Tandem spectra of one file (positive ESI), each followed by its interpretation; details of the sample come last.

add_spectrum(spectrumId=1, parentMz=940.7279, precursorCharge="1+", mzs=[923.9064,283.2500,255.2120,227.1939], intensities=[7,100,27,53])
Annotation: Ion formula C50H102NO14+; adduct and structure open. A better scan would help confirm this. Retention time: 3034 s.
Peak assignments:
- 255.2120: C19H27+

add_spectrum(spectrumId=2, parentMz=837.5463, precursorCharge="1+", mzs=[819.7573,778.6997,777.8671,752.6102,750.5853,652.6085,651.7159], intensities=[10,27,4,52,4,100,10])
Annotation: A weak lead: PS 40:6, C46H78NO10P, [M+H]+. The selected precursor is its M+1 isotope peak. Retention time: 3038 s.

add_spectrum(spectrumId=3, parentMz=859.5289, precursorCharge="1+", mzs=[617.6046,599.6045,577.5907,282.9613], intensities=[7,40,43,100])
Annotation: Likely formula C43H81O13P ([M+Na]+, ion C43H81NaO13P+). Likely class: Glycerophospholipids. A better scan would help confirm this. Retention time: 3040 s.
Peak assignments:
- 577.5907: C39H77O2+

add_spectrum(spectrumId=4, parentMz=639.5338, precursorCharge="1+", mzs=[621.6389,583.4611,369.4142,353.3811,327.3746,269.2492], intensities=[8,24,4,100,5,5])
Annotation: Best ion formula, uncertain: C42H71O4+. Retention time: 3045 s.
Peak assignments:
- 269.2492: C17H33O2+
- 353.3811: C24H49O+

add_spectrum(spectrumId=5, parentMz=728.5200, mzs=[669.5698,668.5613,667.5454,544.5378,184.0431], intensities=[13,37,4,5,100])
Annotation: Best ion formula, uncertain: C40H75NO8P+. Retention time: 3047 s.

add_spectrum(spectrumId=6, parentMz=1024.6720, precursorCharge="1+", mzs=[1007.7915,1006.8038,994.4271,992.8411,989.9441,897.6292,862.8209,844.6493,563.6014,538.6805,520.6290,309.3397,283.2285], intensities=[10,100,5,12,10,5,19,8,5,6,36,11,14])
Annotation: Best ion formula, uncertain: C52H98NO18+. This ion alone may not settle the call. Some main peaks are unassigned, so the spectrum may be mixed. Retention time: 3054 s.

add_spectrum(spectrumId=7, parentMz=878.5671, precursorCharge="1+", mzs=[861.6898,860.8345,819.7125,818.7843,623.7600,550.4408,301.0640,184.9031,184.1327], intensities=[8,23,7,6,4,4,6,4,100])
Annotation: A weak lead: PC 44:12, C52H80NO8P, [M+H]+. A better scan would help confirm this. Retention time: 3055 s.
Peak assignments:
- 184.1327: C10H18NO2+

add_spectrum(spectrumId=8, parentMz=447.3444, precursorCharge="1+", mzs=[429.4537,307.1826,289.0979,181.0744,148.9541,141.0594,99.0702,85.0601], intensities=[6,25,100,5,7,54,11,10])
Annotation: Best ion formula, uncertain: C28H47O4+. A better scan would help confirm this. Some main peaks are unassigned, so the spectrum may be mixed. Retention time: 3056 s.

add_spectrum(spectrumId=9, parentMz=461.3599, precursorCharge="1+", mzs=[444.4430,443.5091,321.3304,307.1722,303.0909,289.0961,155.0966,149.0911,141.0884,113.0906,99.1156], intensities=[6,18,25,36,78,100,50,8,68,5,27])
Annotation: Ion formula C29H49O4+; adduct and structure open. A better scan would help confirm this. Some main peaks are unassigned, so the spectrum may be mixed. Retention time: 3057 s.

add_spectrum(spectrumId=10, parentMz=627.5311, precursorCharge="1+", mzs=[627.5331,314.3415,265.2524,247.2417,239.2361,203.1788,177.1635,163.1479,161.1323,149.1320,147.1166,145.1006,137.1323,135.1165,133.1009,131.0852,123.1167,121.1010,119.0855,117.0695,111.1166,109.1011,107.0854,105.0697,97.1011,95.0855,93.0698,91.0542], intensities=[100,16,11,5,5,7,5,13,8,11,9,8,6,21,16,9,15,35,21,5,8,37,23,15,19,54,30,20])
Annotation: Likely formula C41H72O5 ([M+H-H2O]+, ion C41H71O4+). Likely class: Glycerolipids. A better scan would help confirm this. Retention time: 3058 s.
Peak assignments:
- 91.0542: C7H7+
- 93.0698: C7H9+
- 95.0855: C7H11+
- 97.1011: C7H13+
- 105.0697: C8H9+
- 107.0854: C8H11+
- 109.1011: C8H13+
- 111.1166: C8H15+
- 117.0695: C9H9+
- 119.0855: C9H11+
- 121.1010: C9H13+
- 123.1167: C9H15+
- 131.0852: C10H11+
- 133.1009: C10H13+
- 135.1165: C10H15+
- 137.1323: C10H17+
- 145.1006: C11H13+
- 147.1166: C11H15+
- 149.1320: C11H17+
- 161.1323: C12H17+
- 163.1479: C12H19+
- 177.1635: C13H21+
- 203.1788: C15H23+
- 239.2361: C16H31O+
- 247.2417: C18H31+
- 265.2524: C18H33O+
- 627.5331: C41H71O4+ precursor

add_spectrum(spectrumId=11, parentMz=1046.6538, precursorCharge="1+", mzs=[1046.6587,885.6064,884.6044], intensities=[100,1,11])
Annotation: Tentatively iGb3Cer d18:1/16:0, CCCCCCCCCCCCCC=CC(O)C(COC1OC(CO)C(OC2OC(CO)C(O)C(OC3OC(CO)C(O)C(O)C3O)C2O)C(O)C1O)NC(=O)CCCCCCCCCCCCCCC or a related isomer (C52H97NO18, [M+Na]+). Retention time: 3062 s.
Peak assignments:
- 884.6044: C46H87NNaO13+
- 1046.6587: C52H97NNaO18+ precursor
Candidates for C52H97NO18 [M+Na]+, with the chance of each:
- CCCCCCCCCCCCCC=CC(O)C(COC1OC(CO)C(OC2OC(CO)C(OC3OC(CO)C(O)C(O)C3O)C(O)C2O)C(O)C1O)NC(=O)CCCCCCCCCCCCCCC 11%
- iGb3Cer d18:1/16:0, CCCCCCCCCCCCCC=CC(O)C(COC1OC(CO)C(OC2OC(CO)C(O)C(OC3OC(CO)C(O)C(O)C3O)C2O)C(O)C1O)NC(=O)CCCCCCCCCCCCCCC 7%
- something else 82%

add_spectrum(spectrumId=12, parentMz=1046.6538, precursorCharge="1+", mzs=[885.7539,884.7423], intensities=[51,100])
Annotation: Best ion formula, uncertain: C52H97NNaO18+. A better scan would help confirm this. Retention time: 3062 s.

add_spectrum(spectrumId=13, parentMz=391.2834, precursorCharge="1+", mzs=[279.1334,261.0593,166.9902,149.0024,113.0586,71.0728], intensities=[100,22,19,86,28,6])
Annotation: Best ion formula, uncertain: C24H39O4+. A better scan would help confirm this. Some main peaks are unassigned, so the spectrum may be mixed. Retention time: 3066 s.

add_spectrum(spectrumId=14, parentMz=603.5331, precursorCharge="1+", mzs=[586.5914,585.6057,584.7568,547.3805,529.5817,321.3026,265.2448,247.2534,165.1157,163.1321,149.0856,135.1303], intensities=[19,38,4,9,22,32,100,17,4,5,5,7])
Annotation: Best ion formula, uncertain: C39H71O4+. Retention time: 3072 s.

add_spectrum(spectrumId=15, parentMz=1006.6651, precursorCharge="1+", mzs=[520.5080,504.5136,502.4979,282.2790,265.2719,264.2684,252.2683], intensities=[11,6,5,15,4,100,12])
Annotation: Tentatively iGb3Cer d18:1/16:0, CCCCCCCCCCCCCC=CC(O)C(COC1OC(CO)C(OC2OC(CO)C(O)C(OC3OC(CO)C(O)C(O)C3O)C2O)C(O)C1O)NC(=O)CCCCCCCCCCCCCCC or a related isomer (C52H97NO18, [M+H-H2O]+). Likely class: Sphingolipids. Retention time: 3073 s.
Peak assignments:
- 252.2683: C17H34N+
- 264.2684: C18H34N+
- 282.2790: C18H36NO+
- 502.4979: C34H64NO+
- 504.5136: C34H66NO+
Candidates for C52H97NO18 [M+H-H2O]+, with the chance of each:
- CCCCCCCCCCCCCC=CC(O)C(COC1OC(CO)C(OC2OC(CO)C(OC3OC(CO)C(O)C(O)C3O)C(O)C2O)C(O)C1O)NC(=O)CCCCCCCCCCCCCCC 24%
- iGb3Cer d18:1/16:0, CCCCCCCCCCCCCC=CC(O)C(COC1OC(CO)C(OC2OC(CO)C(O)C(OC3OC(CO)C(O)C(O)C3O)C2O)C(O)C1O)NC(=O)CCCCCCCCCCCCCCC 6%
- CCCCCCCCCCCCCC=CC(O)C(COC1OC(COC2OC(COC3OC(CO)C(O)C(O)C3O)C(O)C(O)C2O)C(O)C(O)C1O)NC(=O)CCCCCCCCCCCCCCC 4%
- something else 66%

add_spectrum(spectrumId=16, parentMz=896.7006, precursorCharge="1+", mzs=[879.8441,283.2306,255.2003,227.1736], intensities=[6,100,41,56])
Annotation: Best ion formula, uncertain: C48H98NO13+. A better scan would help confirm this. Retention time: 3077 s.

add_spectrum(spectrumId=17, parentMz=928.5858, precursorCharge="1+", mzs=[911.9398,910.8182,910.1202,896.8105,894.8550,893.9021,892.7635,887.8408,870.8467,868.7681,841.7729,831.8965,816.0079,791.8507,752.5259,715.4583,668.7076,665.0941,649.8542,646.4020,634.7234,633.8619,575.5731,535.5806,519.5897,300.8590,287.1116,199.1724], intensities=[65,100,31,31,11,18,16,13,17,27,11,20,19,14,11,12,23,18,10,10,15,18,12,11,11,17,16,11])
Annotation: Best ion formula, uncertain: C49H87NO13P+. A better scan would help confirm this. Some main peaks are unassigned, so the spectrum may be mixed. Retention time: 3084 s.

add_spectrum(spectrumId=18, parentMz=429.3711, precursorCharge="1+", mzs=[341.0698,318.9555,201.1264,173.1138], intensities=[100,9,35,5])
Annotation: Reads as siloxane background ion. A better scan would help confirm this. Retention time: 3087 s.

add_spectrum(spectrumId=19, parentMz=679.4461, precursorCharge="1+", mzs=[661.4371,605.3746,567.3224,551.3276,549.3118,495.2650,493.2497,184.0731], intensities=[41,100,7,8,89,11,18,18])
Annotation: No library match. Formula candidates: C44H59N2O4+ (97% of fragment height). Precursor loses H2O to 661.4371. Retention time: 3103 s.

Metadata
Organism or sample type: Homo sapiens
Instrument: LTQ Orbitrap Velos
Method: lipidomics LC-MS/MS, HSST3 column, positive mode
Material: primary lung fibroblasts
Treatment: icMERS-CoV infection
Time: 24 h
Data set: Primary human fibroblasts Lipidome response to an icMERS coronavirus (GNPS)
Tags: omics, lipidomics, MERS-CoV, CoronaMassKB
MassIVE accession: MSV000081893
